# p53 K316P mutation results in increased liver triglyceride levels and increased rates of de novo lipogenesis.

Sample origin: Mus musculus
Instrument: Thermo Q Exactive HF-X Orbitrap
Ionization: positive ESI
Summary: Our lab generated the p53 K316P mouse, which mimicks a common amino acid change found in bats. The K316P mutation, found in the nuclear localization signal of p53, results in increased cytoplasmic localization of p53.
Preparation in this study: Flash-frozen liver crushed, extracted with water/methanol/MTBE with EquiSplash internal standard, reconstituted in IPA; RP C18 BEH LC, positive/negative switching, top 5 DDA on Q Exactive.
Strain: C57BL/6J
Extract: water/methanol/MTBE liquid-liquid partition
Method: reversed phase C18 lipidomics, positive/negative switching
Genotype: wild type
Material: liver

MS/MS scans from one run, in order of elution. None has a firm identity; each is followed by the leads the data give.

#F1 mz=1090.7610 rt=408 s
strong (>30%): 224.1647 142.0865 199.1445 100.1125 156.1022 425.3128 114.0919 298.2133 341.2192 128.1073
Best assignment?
C55H100N11O11+; most likely C55H99N11O11 as [M+H]+. No structure assigned.
Structure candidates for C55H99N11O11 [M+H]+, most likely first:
- CCC1NC(=O)CN(C)C(=O)C(C(C)C)N(C)C(=O)C(CC(C)C)N(C)C(=O)C(CC(C)C)N(C)C(=O)C(C)NC(=O)C(C)NC(=O)C(CC(C)C)N(C)C(=O)C(C(C)C)NC(=O)C(CC(C)C)N(C)C(=O)CN(C)C1=O: 0.17
- something else: 0.83
Fragment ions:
- 100.1125: C6H14N+
- 114.0919: C6H12NO+
- 128.1073: C7H14NO+
- 142.0865: C7H12NO2+
- 156.1022: C8H14NO2+
- 199.1445: C10H19N2O2+
- 224.1647: C13H22NO2+
- 298.2133: C15H28N3O3+

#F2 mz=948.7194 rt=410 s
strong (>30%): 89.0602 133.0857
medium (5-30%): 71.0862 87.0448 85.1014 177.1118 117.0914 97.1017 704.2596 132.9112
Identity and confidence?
C48H102NO16+; most likely C48H98O16 as [M+NH4]+. No structure assigned.
Structure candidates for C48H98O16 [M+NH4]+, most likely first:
- CCCCCCCCCCCCCCCCCCOCCOCCOCCOCCOCCOCCOCCOCCOCCOCCOCCOCCOCCOCCOCCO: 0.48
- something else: 0.52
Fragment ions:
- 71.0862: C5H11+
- 85.1014: C6H13+
- 87.0448: C4H7O2+
- 89.0602: C4H9O2+
- 97.1017: C7H13+
- 117.0914: C6H13O2+
- 133.0857: C6H13O3+

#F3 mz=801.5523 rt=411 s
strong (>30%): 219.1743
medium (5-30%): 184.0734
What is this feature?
Tentatively CC(C)(C)c1cc(Cn2c(=O)n(Cc3cc(C(C)(C)C)c(O)c(C(C)(C)C)c3)c(=O)n(Cc3ccc(C(C)(C)C)c(O)c3C(C)(C)C)c2=O)cc(C(C)(C)C)c1O or a related isomer (C48H69N3O6, [M+NH4]+). This scan alone may not settle the call.
Structure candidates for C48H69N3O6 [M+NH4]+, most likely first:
- Irganox 3114, CC(C)(C)c1cc(Cn2c(=O)n(Cc3cc(C(C)(C)C)c(O)c(C(C)(C)C)c3)c(=O)n(Cc3cc(C(C)(C)C)c(O)c(C(C)(C)C)c3)c2=O)cc(C(C)(C)C)c1O: 0.30
- CC(C)(C)c1cc(Cn2c(=O)n(Cc3cc(C(C)(C)C)c(O)c(C(C)(C)C)c3)c(=O)n(Cc3ccc(C(C)(C)C)c(O)c3C(C)(C)C)c2=O)cc(C(C)(C)C)c1O: 0.04
- something else: 0.66
Fragment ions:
- 219.1743: C15H23O+

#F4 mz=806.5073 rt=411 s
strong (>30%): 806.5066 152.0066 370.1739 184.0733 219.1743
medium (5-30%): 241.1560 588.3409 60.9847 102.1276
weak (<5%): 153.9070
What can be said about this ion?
By mass alone: 102.1276 C6H16N+.

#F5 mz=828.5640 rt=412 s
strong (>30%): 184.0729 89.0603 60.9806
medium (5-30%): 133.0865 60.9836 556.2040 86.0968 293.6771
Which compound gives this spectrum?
By mass alone: 133.0865 C6H13O3+, 89.0603 C4H9O2+, 86.0968 C5H12N+. Possible markers: 133.0865 (polyethylene glycol unit), 89.0603 (polyethylene glycol unit).

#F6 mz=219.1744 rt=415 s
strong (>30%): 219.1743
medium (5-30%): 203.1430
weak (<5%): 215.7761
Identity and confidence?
Ion formula C15H23O+; adduct and structure open. This scan alone may not settle the call.
Structure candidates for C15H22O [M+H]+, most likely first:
- 2-[1-methyl-2,4-bis(prop-1-en-2-yl)cyclohexyl]ethenone, C=C(C)C1CCC(C)(C=C=O)C(C(=C)C)C1: 0.10
- C=C(C)C1(CCC=C=O)CCC(C)=CC1C: 0.07
- Tumerone, CC(C)=CC(=O)CC(C)C1=CC=C(C)CC1: 0.03
- something else: 0.80
Fragment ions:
- 203.1430: C14H19O+ (CH4 lost)
- 219.1743: C15H23O+ (precursor)

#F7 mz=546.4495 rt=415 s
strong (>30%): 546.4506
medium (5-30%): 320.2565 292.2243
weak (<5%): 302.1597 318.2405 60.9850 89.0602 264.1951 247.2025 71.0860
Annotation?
By mass alone: 89.0602 C4H9O2+, 71.0860 C5H11+.

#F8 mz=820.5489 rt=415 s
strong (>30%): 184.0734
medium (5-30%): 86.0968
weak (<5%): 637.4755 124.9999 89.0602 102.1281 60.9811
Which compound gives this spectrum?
Likely the lipid PC 38:7;O (C46H78NO9P, [M+H]+).
Fragment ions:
- 86.0968: C5H12N+
- 184.0734: C5H15NO4P+

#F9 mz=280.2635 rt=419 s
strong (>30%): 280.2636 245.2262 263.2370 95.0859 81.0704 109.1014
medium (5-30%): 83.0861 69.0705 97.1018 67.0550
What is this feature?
Ion formula C18H34NO+; adduct and structure open.
Fragment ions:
- 67.0550: C5H7+
- 69.0705: C5H9+
- 81.0704: C6H9+
- 83.0861: C6H11+
- 95.0859: C7H11+
- 97.1018: C7H13+
- 109.1014: C8H13+
- 245.2262: C18H29+ (H2O + NH3 lost)
- 263.2370: C18H31O+ (NH3 lost)
- 280.2636: C18H34NO+ (precursor)

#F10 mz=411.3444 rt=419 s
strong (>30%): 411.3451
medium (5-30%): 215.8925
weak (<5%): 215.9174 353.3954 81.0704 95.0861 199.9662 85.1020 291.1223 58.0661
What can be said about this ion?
By mass alone: 95.0861 C7H11+, 85.1020 C6H13+, 81.0704 C6H9+.

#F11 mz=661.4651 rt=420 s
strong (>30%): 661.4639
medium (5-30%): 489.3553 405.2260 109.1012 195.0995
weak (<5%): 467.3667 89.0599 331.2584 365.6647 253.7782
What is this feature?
Tentative composition C37H66NaO8+.
Fragment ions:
- 109.1012: C8H13+
- 195.0995: C9H16NaO3+
- 405.2260: C21H34NaO6+
- 489.3553: C28H50NaO5+
- 661.4639: C37H66NaO8+ (precursor)

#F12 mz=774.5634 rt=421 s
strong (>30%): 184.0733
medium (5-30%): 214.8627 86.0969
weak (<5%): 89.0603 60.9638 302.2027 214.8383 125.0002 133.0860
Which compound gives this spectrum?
C42H81NO9P+; most likely C42H80NO9P as [M+H]+. No structure assigned. Class: Glycerophospholipids.
Fragment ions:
- 86.0969: C5H12N+
- 184.0733: C5H15NO4P+

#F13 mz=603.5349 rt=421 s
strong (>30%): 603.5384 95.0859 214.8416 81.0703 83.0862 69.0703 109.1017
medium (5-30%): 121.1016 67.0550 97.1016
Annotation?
C39H71O4+; most likely C39H72O5 as [M+H-H2O]+. No structure assigned.
Fragment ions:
- 67.0550: C5H7+
- 69.0703: C5H9+
- 81.0703: C6H9+
- 83.0862: C6H11+
- 95.0859: C7H11+
- 97.1016: C7H13+
- 109.1017: C8H13+
- 121.1016: C9H13+
- 603.5384: C39H71O4+ (precursor)

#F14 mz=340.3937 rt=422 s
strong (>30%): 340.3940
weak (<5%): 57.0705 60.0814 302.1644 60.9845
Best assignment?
Tentative composition C23H50N+.
Structure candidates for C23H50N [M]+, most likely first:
- Eicosyltrimethylammonium, CCCCCCCCCCCCCCCCCCCC[N+](C)(C)C: 0.30
- something else: 0.70
Fragment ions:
- 57.0705: C4H9+
- 60.0814: C3H10N+
- 340.3940: C23H50N+ (precursor)

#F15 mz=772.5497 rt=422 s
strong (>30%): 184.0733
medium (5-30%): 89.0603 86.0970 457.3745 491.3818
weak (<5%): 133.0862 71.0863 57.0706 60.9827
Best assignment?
Likely the lipid PC 34:3;O (C42H78NO9P, [M+H]+). This scan alone may not settle the call. The spectrum may be mixed.
Fragment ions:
- 86.0970: C5H12N+
- 184.0733: C5H15NO4P+
